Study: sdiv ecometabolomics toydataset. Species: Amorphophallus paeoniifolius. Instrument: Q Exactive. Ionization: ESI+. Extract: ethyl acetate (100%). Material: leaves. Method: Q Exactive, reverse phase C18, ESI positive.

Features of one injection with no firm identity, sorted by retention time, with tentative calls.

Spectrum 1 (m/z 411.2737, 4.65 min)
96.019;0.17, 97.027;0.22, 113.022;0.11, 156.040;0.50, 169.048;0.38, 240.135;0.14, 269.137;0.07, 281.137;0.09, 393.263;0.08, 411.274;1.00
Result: C21H40NaO6+; most likely C21H40O6 as [M+Na]+. No structure assigned.
Peak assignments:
97.027 C3H6NaO2+
113.022 C3H6NaO3+
169.048 C6H10NaO4+
269.137 C12H22NaO5+ loss of C9H18O
281.137 C13H22NaO5+ loss of C8H18O
393.263 C21H38NaO5+ loss of H2O
411.274 C21H40NaO6+ precursor

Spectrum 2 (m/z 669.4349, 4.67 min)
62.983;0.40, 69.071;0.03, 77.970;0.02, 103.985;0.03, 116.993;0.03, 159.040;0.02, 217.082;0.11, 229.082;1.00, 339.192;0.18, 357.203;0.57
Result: Tentative composition C40H61O8+. This ion alone may not settle the call. Much of the strong signal is not assigned to this ion.

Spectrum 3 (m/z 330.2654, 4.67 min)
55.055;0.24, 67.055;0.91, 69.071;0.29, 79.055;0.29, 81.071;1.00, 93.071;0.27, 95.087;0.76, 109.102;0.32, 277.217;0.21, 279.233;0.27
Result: C18H36NO4+; most likely C18H32O4 as [M+NH4]+. No structure assigned. A better scan would help confirm this.
Peak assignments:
55.055 C4H7+
67.055 C5H7+
69.071 C5H9+
79.055 C6H7+
81.071 C6H9+
93.071 C7H9+
95.087 C7H11+
109.102 C8H13+
277.217 C18H29O2+ loss of 2 H2O + NH3

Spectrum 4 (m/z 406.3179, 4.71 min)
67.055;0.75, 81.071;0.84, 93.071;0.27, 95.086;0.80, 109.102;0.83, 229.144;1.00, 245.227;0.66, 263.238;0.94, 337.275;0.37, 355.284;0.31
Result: C21H44NO6+; most likely C21H40O6 as [M+NH4]+. No structure assigned.
Peak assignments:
67.055 C5H7+
81.071 C6H9+
93.071 C7H9+
95.086 C7H11+
109.102 C8H13+
245.227 C18H29+ loss of C3H15NO6
263.238 C18H31O+ loss of C3H13NO5

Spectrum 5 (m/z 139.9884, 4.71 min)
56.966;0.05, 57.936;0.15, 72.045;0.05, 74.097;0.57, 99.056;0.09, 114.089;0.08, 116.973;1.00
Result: Reads as inorganic or metal-containing ion. A better scan would help confirm this.

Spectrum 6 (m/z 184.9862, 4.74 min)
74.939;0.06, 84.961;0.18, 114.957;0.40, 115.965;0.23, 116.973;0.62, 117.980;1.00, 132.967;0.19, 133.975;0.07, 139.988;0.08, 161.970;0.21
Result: Reads as inorganic or metal-containing ion.

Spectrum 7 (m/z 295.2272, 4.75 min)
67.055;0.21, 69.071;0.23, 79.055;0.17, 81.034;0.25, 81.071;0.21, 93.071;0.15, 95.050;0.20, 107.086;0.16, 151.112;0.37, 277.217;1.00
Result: The ion is C18H31O3+. Likely class: Fatty Acyls. A better scan would help confirm this.
Peak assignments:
67.055 C5H7+
69.071 C5H9+
79.055 C6H7+
81.034 C5H5O+
81.071 C6H9+
93.071 C7H9+
95.050 C6H7O+
107.086 C8H11+ loss of C10H20O3
151.112 C10H15O+ loss of C8H16O2
277.217 C18H29O2+ loss of H2O

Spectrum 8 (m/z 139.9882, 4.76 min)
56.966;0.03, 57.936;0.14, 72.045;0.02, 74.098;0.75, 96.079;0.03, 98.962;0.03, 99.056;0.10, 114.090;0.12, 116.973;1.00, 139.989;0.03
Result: Reads as inorganic or metal-containing ion. A better scan would help confirm this.

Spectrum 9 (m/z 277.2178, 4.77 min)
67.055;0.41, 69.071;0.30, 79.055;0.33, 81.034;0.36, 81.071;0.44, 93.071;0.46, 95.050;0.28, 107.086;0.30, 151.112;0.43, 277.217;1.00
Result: The ion is C18H29O2+. A better scan would help confirm this.
Peak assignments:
67.055 C5H7+
69.071 C5H9+
79.055 C6H7+ loss of C12H22O2
81.034 C5H5O+ loss of C13H24O
81.071 C6H9+ loss of C12H20O2
93.071 C7H9+ loss of C11H20O2
95.050 C6H7O+ loss of C12H22O
107.086 C8H11+ loss of C10H18O2
151.112 C10H15O+ loss of C8H14O
277.217 C18H29O2+ precursor

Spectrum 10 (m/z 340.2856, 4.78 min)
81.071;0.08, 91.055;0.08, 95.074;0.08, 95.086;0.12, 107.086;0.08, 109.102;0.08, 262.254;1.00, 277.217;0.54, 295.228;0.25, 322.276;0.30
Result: A weak lead: Cer 20:2;O2, C20H37NO3, [M+H]+.
Peak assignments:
81.071 C6H9+
91.055 C7H7+
95.086 C7H11+
107.086 C8H11+
109.102 C8H13+
262.254 C18H32N+ loss of C2H6O3
277.217 C18H29O2+ loss of C2H9NO
295.228 C18H31O3+ loss of C2H7N
322.276 C20H36NO2+ loss of H2O

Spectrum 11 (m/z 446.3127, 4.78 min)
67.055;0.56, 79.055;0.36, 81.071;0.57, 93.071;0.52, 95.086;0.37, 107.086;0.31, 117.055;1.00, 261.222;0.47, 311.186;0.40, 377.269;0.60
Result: C23H44NO7+; most likely C23H40O7 as [M+NH4]+. No structure assigned.
Peak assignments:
67.055 C5H7+
79.055 C6H7+
81.071 C6H9+
93.071 C7H9+
95.086 C7H11+
107.086 C8H11+
117.055 C5H9O3+

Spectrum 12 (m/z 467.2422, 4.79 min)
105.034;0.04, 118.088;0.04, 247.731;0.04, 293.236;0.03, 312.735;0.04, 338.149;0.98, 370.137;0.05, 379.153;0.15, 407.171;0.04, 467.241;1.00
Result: C23H40KO7+; most likely C23H40O7 as [M+K]+. No structure assigned. This ion alone may not settle the call.
Peak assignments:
105.034 C7H5O+
379.153 C18H28KO6+ loss of C5H12O
467.241 C23H40KO7+ precursor

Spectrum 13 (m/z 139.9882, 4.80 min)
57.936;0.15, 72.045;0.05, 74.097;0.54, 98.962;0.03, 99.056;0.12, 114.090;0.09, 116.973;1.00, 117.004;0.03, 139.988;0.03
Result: Reads as inorganic or metal-containing ion. A better scan would help confirm this.

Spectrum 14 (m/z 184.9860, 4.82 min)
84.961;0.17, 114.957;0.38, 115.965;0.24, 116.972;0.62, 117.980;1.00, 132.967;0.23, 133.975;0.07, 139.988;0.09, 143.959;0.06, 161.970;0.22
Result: Reads as inorganic or metal-containing ion.

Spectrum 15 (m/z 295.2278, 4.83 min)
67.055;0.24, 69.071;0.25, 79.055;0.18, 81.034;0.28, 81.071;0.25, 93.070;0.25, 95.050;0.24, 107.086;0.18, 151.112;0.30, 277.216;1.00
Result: The ion is C18H31O3+. Likely class: Fatty Acyls. A better scan would help confirm this.
Peak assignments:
67.055 C5H7+
69.071 C5H9+
79.055 C6H7+
81.034 C5H5O+
81.071 C6H9+
93.070 C7H9+
95.050 C6H7O+
107.086 C8H11+ loss of C10H20O3
151.112 C10H15O+ loss of C8H16O2
277.216 C18H29O2+ loss of H2O

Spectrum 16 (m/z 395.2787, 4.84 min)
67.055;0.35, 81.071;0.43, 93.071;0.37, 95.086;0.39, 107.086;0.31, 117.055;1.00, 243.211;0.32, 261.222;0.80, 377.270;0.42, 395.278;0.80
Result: C23H39O5+; most likely C23H38O5 as [M+H]+. No structure assigned. Likely class: Glycerolipids.
Peak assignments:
67.055 C5H7+
81.071 C6H9+
93.071 C7H9+
95.086 C7H11+
107.086 C8H11+
117.055 C5H9O3+
243.211 C18H27+ loss of C5H12O5
261.222 C18H29O+ loss of C5H10O4
377.270 C23H37O4+ loss of H2O
395.278 C23H39O5+ precursor

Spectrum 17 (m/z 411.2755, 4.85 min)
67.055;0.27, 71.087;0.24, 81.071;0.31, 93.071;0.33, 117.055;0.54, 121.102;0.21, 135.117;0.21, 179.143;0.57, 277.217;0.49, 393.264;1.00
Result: Tentative composition C23H39O6+.
Peak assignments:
67.055 C5H7+
71.087 C5H11+
81.071 C6H9+
93.071 C7H9+
117.055 C5H9O3+
121.102 C9H13+
135.117 C10H15+
179.143 C12H19O+
277.217 C18H29O2+ loss of C5H10O4
393.264 C23H37O5+ loss of H2O

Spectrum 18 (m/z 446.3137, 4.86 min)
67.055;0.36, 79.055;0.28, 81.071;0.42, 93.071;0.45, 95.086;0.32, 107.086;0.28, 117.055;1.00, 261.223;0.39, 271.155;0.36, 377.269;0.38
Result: C23H44NO7+; most likely C23H40O7 as [M+NH4]+. No structure assigned.
Peak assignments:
67.055 C5H7+
79.055 C6H7+
81.071 C6H9+
93.071 C7H9+
95.086 C7H11+
107.086 C8H11+
117.055 C5H9O3+
271.155 C14H23O5+ loss of C9H21NO2

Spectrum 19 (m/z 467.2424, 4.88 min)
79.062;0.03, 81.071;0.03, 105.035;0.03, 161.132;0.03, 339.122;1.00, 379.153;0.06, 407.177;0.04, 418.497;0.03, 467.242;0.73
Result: C23H40KO7+; most likely C23H40O7 as [M+K]+. No structure assigned. This ion alone may not settle the call.
Peak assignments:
339.122 C15H24KO6+ loss of C8H16O
379.153 C18H28KO6+ loss of C5H12O
467.242 C23H40KO7+ precursor

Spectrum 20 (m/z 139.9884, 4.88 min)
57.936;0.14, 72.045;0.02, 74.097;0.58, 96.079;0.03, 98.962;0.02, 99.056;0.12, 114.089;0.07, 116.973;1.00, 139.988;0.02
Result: Reads as inorganic or metal-containing ion. A better scan would help confirm this.

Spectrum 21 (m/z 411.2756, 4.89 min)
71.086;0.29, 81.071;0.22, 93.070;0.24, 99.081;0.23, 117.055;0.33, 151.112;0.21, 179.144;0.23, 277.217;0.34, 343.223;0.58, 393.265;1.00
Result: Tentative composition C23H39O6+.
Peak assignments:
71.086 C5H11+
81.071 C6H9+
93.070 C7H9+
99.081 C6H11O+
117.055 C5H9O3+
151.112 C10H15O+
179.144 C12H19O+
277.217 C18H29O2+ loss of C5H10O4
393.265 C23H37O5+ loss of H2O

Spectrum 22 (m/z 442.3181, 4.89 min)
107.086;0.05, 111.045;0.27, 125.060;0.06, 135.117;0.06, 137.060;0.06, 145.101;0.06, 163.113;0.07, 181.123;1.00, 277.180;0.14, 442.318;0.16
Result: Tentative composition C24H44NO6+.
Peak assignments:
107.086 C8H11+
111.045 C6H7O2+
125.060 C7H9O2+
135.117 C10H15+
137.060 C8H9O2+
145.101 C11H13+
163.113 C11H15O+
181.123 C11H17O2+
442.318 C24H44NO6+ precursor

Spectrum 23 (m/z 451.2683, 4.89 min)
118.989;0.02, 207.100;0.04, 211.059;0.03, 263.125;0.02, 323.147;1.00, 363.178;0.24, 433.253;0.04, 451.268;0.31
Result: C23H40NaO7+; most likely C23H40O7 as [M+Na]+. No structure assigned. This ion alone may not settle the call.
Peak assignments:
207.100 C10H16NaO3+
323.147 C15H24NaO6+ loss of C8H16O
363.178 C18H28NaO6+ loss of C5H12O
451.268 C23H40NaO7+ precursor

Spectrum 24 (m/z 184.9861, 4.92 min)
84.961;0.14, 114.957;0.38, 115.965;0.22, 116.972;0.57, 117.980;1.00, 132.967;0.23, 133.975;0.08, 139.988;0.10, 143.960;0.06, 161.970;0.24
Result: Reads as inorganic or metal-containing ion.

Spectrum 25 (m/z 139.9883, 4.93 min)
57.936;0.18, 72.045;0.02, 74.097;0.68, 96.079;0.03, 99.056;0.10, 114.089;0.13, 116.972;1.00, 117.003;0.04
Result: Reads as inorganic or metal-containing ion. A better scan would help confirm this.

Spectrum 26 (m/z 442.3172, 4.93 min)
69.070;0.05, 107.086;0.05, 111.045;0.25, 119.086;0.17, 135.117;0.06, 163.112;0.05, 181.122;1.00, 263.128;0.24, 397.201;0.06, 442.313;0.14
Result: Tentative composition C24H44NO6+.
Peak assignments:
69.070 C5H9+
107.086 C8H11+
111.045 C6H7O2+
119.086 C9H11+
135.117 C10H15+
163.112 C11H15O+
181.122 C11H17O2+
442.313 C24H44NO6+ precursor

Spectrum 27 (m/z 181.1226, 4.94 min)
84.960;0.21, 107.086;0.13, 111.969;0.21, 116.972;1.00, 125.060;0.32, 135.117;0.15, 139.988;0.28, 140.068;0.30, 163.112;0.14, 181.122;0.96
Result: The ion is C11H17O2+. A better scan would help confirm this. Much of the strong signal is not assigned to this ion.

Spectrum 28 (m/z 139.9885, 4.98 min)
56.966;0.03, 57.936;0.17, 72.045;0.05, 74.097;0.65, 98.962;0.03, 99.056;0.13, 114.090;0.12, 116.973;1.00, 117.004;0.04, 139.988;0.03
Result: Reads as inorganic or metal-containing ion. A better scan would help confirm this.

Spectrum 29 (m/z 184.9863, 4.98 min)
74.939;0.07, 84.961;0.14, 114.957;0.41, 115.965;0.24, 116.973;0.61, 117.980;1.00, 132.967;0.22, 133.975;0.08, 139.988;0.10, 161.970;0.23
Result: Reads as inorganic or metal-containing ion.

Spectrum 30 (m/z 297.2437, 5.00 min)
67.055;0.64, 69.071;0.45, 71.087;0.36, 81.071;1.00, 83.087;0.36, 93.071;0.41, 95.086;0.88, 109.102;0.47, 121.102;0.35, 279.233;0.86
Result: The ion is C18H33O3+. A better scan would help confirm this.
Peak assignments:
67.055 C5H7+
69.071 C5H9+
71.087 C5H11+
81.071 C6H9+
83.087 C6H11+
93.071 C7H9+
95.086 C7H11+
109.102 C8H13+ loss of C10H20O3
121.102 C9H13+ loss of C9H20O3
279.233 C18H31O2+ loss of H2O

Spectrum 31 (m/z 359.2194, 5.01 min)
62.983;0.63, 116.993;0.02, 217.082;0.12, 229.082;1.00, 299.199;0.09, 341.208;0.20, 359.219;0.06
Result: Precursor loses H2O to 341.208. Tentative formulas, best first: C20H32NaO4+, score 0.17.

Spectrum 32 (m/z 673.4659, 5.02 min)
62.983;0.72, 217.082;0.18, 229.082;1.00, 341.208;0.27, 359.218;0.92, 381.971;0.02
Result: Tentative composition C40H65O8+. This ion alone may not settle the call. Much of the strong signal is not assigned to this ion.

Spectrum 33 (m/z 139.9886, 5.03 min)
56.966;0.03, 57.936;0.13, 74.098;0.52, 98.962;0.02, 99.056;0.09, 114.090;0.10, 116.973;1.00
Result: Reads as inorganic or metal-containing ion. A better scan would help confirm this.

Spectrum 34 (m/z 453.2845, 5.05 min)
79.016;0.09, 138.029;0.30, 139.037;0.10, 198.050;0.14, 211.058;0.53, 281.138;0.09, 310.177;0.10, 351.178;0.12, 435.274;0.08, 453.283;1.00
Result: C23H42NaO7+; most likely C23H42O7 as [M+Na]+. No structure assigned.
Peak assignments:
79.016 C3H4NaO+
139.037 C5H8NaO3+
211.058 C8H12NaO5+
281.138 C13H22NaO5+ loss of C10H20O2
351.178 C17H28NaO6+ loss of C6H14O
435.274 C23H40NaO6+ loss of H2O
453.283 C23H42NaO7+ precursor
